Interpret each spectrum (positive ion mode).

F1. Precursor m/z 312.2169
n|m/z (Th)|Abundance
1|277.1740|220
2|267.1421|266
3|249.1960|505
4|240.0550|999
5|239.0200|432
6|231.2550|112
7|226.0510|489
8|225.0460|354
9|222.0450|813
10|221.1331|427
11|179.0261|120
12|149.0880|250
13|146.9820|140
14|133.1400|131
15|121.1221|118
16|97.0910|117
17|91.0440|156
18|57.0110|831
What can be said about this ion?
Tentative composition C17H30NO4+. Some main peaks are unassigned, so the spectrum may be mixed. Retention time: 3176 s.

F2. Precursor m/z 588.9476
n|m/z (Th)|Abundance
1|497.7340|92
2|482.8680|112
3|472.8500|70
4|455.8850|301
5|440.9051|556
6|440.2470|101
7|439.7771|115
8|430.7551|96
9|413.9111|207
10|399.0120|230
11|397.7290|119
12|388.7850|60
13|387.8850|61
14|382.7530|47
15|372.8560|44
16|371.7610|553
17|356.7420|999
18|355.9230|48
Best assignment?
Likely inorganic or metal-containing ion. Retention time: 3176 s.

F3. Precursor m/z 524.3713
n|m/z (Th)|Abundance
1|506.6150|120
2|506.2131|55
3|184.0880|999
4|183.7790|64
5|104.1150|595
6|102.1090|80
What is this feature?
Tentative composition C26H55NO7P+. Retention time: 3176 s.

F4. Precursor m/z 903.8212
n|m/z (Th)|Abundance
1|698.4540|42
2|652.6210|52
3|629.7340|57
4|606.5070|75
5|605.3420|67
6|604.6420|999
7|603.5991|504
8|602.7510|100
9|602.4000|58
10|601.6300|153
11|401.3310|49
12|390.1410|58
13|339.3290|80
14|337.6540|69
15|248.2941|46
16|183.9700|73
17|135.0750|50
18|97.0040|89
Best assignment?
Tentative composition C57H108NO6+. The selected precursor is its M+1 isotope peak. Retention time: 3176 s.

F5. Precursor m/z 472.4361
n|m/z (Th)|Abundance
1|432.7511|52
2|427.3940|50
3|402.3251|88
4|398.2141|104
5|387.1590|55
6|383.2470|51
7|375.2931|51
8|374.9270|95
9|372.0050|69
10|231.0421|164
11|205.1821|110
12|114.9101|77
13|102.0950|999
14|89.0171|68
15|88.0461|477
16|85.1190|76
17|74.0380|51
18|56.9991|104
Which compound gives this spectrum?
Tentative composition C28H58NO4+. Some main peaks are unassigned, so the spectrum may be mixed. Retention time: 3176 s.

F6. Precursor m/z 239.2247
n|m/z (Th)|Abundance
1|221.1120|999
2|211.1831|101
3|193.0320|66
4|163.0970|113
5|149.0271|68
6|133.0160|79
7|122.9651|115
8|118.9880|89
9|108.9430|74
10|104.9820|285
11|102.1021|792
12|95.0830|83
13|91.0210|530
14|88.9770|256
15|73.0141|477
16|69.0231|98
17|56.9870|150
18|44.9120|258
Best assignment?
Not annotated. Retention time: 3176 s.

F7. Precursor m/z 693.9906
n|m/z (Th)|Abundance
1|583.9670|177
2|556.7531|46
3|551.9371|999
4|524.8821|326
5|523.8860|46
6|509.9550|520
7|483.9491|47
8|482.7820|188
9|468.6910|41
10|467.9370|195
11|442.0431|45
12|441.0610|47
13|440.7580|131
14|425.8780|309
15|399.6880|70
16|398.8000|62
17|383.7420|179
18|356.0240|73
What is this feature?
Likely inorganic or metal-containing ion. Retention time: 3176 s.

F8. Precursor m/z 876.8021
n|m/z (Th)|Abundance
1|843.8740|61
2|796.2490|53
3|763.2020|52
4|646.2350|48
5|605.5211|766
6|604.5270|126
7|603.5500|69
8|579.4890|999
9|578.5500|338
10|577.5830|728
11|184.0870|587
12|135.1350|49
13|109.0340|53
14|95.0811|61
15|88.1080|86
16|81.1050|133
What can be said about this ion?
Tentative composition C55H106NO6+. Retention time: 3176 s.

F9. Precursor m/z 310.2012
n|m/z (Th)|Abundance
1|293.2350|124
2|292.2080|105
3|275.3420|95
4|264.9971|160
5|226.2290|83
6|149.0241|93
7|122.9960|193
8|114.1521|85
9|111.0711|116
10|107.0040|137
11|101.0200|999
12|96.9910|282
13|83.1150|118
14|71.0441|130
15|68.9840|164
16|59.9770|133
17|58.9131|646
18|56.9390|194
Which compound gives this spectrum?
Tentative composition C17H28NO4+. Some main peaks are unassigned, so the spectrum may be mixed. Retention time: 3177 s.

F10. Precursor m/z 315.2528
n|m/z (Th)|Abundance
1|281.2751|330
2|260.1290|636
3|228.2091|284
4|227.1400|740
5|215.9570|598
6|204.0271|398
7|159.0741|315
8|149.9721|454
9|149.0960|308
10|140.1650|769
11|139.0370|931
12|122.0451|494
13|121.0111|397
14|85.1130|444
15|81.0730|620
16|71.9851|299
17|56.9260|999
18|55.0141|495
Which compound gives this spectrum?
Tentative composition C18H35O4+. Some main peaks are unassigned, so the spectrum may be mixed. Retention time: 3177 s.

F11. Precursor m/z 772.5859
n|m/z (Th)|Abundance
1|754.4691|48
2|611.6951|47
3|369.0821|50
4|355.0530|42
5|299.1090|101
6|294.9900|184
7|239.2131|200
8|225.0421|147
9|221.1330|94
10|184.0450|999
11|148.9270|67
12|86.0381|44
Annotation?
Tentative composition C43H83NO8P+. Retention time: 3177 s.

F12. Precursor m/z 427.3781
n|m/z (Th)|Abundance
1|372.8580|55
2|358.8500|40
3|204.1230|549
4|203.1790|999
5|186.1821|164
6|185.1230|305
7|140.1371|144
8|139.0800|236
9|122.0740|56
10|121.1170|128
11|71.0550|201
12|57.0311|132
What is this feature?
Tentative composition C26H51O4+. Some main peaks are unassigned, so the spectrum may be mixed. Retention time: 3177 s.

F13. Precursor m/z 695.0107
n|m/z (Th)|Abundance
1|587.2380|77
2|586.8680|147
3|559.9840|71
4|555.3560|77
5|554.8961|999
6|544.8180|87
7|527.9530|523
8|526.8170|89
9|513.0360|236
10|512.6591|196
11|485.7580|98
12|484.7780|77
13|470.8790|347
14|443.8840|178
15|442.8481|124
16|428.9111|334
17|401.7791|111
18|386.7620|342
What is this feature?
Likely inorganic or metal-containing ion. Retention time: 3177 s.

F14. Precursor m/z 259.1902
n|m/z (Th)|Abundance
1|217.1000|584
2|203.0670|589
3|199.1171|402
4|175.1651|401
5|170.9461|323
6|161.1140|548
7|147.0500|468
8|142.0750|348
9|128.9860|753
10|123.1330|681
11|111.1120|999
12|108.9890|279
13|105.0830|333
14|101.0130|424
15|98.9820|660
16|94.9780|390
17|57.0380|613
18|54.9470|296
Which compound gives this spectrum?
Tentative composition C14H27O4+. This scan alone may not settle the call. Some main peaks are unassigned, so the spectrum may be mixed. Retention time: 3177 s.

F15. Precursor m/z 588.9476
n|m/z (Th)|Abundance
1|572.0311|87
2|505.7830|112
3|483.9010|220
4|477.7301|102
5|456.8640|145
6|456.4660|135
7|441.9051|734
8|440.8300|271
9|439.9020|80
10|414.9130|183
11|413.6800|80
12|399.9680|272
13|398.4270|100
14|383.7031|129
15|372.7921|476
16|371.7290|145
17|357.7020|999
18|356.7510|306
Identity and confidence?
Likely inorganic or metal-containing ion. Retention time: 3177 s.

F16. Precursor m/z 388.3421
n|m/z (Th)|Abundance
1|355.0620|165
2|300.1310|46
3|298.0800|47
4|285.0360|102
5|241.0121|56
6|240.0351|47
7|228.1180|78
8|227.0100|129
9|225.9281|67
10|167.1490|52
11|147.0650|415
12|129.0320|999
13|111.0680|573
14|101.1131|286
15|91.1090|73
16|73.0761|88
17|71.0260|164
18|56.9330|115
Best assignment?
Tentative composition C22H46NO4+. Retention time: 3178 s.

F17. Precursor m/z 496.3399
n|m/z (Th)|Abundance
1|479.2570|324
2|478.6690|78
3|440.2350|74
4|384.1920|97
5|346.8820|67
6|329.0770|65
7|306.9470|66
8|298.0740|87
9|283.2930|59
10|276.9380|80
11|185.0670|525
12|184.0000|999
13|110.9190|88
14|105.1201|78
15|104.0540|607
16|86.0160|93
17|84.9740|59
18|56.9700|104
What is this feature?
Tentative composition C24H51NO7P+. Retention time: 3178 s.
Annotated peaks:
185.0670: C8H11NO4+•
184.0000: C3H7NO6P+

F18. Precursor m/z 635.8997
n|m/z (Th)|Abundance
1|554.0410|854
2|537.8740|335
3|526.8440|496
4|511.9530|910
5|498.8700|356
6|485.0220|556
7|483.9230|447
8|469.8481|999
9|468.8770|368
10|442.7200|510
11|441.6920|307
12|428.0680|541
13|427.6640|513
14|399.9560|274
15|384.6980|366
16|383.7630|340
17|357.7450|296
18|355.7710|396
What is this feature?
Likely inorganic or metal-containing ion. Retention time: 3178 s.

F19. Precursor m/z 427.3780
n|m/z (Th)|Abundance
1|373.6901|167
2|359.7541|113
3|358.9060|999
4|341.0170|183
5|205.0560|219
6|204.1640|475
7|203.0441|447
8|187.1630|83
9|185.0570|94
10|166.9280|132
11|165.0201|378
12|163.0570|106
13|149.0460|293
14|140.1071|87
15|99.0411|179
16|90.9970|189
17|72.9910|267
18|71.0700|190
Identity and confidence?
Tentative composition C26H51O4+. This scan alone may not settle the call. Some main peaks are unassigned, so the spectrum may be mixed. Retention time: 3178 s.

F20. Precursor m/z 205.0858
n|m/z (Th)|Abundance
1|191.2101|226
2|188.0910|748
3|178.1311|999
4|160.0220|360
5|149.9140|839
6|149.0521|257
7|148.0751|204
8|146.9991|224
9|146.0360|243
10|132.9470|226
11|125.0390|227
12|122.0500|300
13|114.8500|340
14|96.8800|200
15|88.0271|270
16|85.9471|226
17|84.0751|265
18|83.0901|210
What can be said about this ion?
Tentative composition C12H13O3+. Some main peaks are unassigned, so the spectrum may be mixed. Retention time: 3178 s.

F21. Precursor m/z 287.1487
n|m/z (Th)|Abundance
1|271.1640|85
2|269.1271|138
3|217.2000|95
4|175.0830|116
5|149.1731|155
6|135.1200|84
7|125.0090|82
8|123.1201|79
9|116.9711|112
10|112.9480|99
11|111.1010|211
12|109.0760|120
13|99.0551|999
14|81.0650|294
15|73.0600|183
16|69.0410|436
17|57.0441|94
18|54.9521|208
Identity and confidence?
No confident match or formula. Retention time: 3179 s.

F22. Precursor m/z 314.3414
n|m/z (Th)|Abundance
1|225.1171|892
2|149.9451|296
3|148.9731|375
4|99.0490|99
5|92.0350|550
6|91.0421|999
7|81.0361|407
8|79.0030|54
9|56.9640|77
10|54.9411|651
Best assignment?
Tentative composition C20H44NO+. Some main peaks are unassigned, so the spectrum may be mixed. Retention time: 3179 s.

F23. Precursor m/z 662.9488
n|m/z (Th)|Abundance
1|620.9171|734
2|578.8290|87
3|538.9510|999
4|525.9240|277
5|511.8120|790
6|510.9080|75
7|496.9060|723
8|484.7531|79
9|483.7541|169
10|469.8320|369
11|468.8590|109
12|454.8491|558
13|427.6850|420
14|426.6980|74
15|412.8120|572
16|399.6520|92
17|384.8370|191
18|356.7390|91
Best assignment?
Likely inorganic or metal-containing ion. Retention time: 3179 s.

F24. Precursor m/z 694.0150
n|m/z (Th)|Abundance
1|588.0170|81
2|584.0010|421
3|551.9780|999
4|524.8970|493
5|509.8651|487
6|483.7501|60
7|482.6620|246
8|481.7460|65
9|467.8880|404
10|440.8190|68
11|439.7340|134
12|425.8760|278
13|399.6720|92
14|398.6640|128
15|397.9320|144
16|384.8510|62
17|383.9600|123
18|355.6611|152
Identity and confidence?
Likely inorganic or metal-containing ion. Retention time: 3179 s.

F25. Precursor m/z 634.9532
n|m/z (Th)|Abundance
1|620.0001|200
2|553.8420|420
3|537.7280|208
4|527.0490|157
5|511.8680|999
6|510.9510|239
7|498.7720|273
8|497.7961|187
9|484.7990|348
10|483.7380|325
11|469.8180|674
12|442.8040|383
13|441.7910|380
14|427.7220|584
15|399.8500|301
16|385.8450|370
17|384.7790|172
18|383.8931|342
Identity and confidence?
Likely inorganic or metal-containing ion. Retention time: 3179 s.

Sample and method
Source: Homo sapiens
MS platform: Orbitrap Eclipse
Sample metadata: material: plasma (NIST SRM 1950 reference material); method: MS/MS in quadrupole linear ion trap
Project: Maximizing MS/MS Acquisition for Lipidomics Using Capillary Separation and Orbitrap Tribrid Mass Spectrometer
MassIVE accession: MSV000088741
